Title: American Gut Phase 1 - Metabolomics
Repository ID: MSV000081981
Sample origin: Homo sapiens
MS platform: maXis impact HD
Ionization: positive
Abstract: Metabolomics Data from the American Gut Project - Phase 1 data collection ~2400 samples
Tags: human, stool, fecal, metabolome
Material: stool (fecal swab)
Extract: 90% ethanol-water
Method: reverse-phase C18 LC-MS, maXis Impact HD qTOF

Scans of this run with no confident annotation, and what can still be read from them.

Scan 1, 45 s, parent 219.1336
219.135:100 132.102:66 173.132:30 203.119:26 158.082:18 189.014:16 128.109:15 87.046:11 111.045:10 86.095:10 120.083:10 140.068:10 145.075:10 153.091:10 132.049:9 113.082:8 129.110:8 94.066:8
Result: Tentatively Serylleucine, CC(C)CC(NC(=O)C(N)CO)C(=O)O or a related isomer (C9H18N2O4, [M+H]+).

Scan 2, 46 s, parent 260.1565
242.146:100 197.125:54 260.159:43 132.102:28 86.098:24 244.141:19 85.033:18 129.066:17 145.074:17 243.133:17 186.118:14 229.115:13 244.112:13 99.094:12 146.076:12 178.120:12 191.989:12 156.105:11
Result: Precursor loses H2O to 242.146, CH5N to 229.115.

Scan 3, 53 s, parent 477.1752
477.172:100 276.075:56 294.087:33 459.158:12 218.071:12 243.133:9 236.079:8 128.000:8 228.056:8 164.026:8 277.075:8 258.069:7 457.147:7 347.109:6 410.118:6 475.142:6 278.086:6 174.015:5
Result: Unassigned.

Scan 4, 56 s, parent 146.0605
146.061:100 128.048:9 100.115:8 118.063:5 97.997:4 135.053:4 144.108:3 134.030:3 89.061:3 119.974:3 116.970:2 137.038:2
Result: Best ion formula, uncertain: C9H8NO+.

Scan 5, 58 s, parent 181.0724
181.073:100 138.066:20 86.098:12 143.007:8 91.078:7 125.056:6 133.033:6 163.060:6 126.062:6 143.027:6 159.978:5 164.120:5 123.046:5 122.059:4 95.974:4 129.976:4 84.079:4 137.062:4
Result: Tentatively Theobromine, Cn1cnc2c1c(=O)[nH]c(=O)n2C or a related isomer (C7H8N4O2, [M+H]+).

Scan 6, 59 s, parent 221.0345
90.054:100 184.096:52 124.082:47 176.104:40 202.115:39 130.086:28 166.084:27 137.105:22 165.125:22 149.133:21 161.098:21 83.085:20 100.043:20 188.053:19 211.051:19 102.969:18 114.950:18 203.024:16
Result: Precursor loses H2O to 203.024.

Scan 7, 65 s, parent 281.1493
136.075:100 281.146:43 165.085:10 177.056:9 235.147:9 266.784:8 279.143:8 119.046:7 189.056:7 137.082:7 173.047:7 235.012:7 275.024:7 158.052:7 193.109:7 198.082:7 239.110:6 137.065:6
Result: Tentatively Tyrosyl-Valine, CC(C)C(NC(=O)C(N)Cc1ccc(O)cc1)C(=O)O or a related isomer (C14H20N2O4, [M+H]+). Likely class: Carboxylic acids and derivatives. Estimated probability 0.58.
Peak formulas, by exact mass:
- 136.075 C8H10NO+
- 119.046 C3H7N2O3+
Candidates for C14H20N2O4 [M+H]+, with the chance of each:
- Tyrosyl-Valine, CC(C)C(NC(=O)C(N)Cc1ccc(O)cc1)C(=O)O 0.22
- not listed 0.78

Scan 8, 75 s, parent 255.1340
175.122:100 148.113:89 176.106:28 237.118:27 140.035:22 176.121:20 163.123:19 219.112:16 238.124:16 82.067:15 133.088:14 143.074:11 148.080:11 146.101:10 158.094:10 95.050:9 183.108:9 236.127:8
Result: Tentatively pyrraline, NC(CCCCn1c(C=O)ccc1CO)C(=O)O (C12H18N2O4, [M+H]+). Likely class: Carboxylic acids and derivatives. Estimated probability 0.60.
Peak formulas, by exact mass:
- 219.112 C12H15N2O2+
- 175.122 C11H15N2+
- 163.123 C10H15N2+
- 148.113 C10H14N+
- 140.035 C6H6NO3+
- 133.088 C9H11N+•
Candidates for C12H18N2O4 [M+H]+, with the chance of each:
- pyrraline, NC(CCCCn1c(C=O)ccc1CO)C(=O)O 0.60
- not listed 0.40

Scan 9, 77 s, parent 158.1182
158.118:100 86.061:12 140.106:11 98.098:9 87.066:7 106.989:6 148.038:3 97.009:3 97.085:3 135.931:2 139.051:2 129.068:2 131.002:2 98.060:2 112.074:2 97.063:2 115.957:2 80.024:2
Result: Best ion formula, uncertain: C8H16NO2+.

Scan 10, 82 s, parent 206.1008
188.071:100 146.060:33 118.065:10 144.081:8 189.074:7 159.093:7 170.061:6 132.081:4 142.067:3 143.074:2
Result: By mass alone: 144.081 C10H10N+, 118.065 C8H8N+.

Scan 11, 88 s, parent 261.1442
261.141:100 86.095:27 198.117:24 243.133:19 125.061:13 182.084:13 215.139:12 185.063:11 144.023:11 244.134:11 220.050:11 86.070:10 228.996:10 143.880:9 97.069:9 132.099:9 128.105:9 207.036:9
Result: Precursor loses H2O to 243.133, CH2O2 to 215.139. By mass alone: 125.061 C7H9O2+.

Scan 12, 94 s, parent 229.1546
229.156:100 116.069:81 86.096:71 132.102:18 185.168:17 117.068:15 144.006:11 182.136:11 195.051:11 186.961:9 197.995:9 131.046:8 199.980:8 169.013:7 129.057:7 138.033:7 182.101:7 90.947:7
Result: Likely formula C11H20N2O3 ([M+H]+, ion C11H21N2O3+).

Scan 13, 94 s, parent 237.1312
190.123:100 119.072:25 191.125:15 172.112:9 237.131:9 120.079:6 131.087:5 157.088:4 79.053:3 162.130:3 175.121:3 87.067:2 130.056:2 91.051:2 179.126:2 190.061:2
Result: Likely formula C13H17NO3 ([M+H]+, ion C13H18NO3+). The selected precursor is its M+1 isotope peak. Estimated probability 0.81.

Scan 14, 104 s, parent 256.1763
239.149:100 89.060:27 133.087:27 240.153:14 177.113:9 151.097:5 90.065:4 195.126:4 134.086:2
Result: [M+NH4]+ of C10H22O6, probably pentaethylene glycol, OCCOCCOCCOCCOCCO. Likely class: Organooxygen compounds. Estimated probability 0.75.
Peak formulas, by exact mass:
- 239.149 C10H23O6+
- 177.113 C8H17O4+ (*CCOCCOCCOCCO)
- 151.097 C6H15O4+ (*OCCOCCOCCO)
- 133.087 C6H13O3+ (*CCOCCOCCO)
- 89.060 C4H9O2+ (*CCOCCO)
Candidates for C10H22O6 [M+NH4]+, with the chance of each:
- pentaethylene glycol, OCCOCCOCCOCCOCCO 0.75
- not listed 0.25

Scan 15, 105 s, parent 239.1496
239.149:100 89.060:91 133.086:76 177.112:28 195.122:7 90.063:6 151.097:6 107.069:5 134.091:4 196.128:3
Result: [M+H]+ of C10H22O6, probably pentaethylene glycol, OCCOCCOCCOCCOCCO. Likely class: Organooxygen compounds. Estimated probability 0.75.
Peak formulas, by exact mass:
- 239.149 C10H23O6+ precursor
- 177.112 C8H17O4+ (*CCOCCOCCOCCO)
- 151.097 C6H15O4+ (*OCCOCCOCCO)
- 133.086 C6H13O3+ (*CCOCCOCCO)
- 89.060 C4H9O2+ (*CCOCCO)
Candidates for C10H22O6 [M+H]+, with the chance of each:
- pentaethylene glycol, OCCOCCOCCOCCOCCO 0.75
- not listed 0.25

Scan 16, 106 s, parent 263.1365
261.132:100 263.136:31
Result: Best ion formula, uncertain: C12H20N2NaO3+. This ion alone may not settle the call.

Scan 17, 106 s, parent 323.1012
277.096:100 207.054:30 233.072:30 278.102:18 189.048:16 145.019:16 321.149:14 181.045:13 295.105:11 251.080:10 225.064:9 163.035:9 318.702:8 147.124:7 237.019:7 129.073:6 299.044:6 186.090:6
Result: Best ion formula, uncertain: C16H16N2NaO4+. Estimated probability 0.57.
Peak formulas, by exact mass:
- 295.105 C15H16N2NaO3+
- 277.096 C15H14N2NaO2+
- 251.080 C13H12N2NaO2+
- 233.072 C15H9N2O+
- 225.064 C11H10N2NaO2+
- 207.054 C11H8N2NaO+

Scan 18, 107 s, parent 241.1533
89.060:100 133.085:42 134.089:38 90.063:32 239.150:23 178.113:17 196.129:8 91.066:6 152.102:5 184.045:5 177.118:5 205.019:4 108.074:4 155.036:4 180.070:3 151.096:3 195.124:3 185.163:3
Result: Best ion formula, uncertain: C12H21N2O3+. This scan alone may not settle the call.

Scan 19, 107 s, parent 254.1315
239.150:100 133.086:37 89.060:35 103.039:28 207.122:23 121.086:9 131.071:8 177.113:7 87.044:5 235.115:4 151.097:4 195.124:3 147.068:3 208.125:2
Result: Unknown.

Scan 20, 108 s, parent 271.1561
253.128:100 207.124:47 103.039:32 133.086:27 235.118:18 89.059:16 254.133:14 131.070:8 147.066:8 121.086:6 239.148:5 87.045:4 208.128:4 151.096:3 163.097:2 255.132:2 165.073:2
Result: By mass alone: 133.086 C6H13O3+, 121.086 C5H13O3+. Possible markers: 133.086 (polyethylene glycol unit).

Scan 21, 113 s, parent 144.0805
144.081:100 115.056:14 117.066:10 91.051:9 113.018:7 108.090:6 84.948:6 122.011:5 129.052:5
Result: Best ion formula, uncertain: C10H10N+.

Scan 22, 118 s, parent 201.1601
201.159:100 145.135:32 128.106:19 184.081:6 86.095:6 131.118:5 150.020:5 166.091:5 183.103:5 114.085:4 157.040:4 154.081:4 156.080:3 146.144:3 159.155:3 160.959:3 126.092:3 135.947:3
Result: Best ion formula, uncertain: C10H21N2O2+.

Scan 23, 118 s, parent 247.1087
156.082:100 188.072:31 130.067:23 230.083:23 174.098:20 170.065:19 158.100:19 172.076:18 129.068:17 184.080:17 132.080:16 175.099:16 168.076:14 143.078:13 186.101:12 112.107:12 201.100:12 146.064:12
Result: Precursor loses NH3 to 230.083, C2H5NO2 to 172.076. Formula candidates: C13H15N2O3+ (45% of fragment height). If right, neutral C13H14N2O3, [M+H]+. Assuming C13H15N2O3+: assigned ions: 230.083 C13H12NO3+, 188.072 C11H10NO2+, 172.076 C11H10NO+, 156.082 C11H10N+, 132.080 C9H10N+.

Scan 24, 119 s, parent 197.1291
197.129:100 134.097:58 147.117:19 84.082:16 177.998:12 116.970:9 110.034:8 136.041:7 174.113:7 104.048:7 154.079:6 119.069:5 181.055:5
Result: By mass alone: 147.117 C11H15+, 134.097 C9H12N+.

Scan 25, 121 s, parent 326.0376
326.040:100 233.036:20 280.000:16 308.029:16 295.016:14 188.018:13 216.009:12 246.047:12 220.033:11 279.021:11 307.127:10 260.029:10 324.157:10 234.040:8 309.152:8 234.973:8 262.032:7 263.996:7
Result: [M+H]+ of C11H11N5O3S2, probably Urothion, CSc1c(C(O)CO)sc2nc3nc(N)[nH]c(=O)c3nc12.
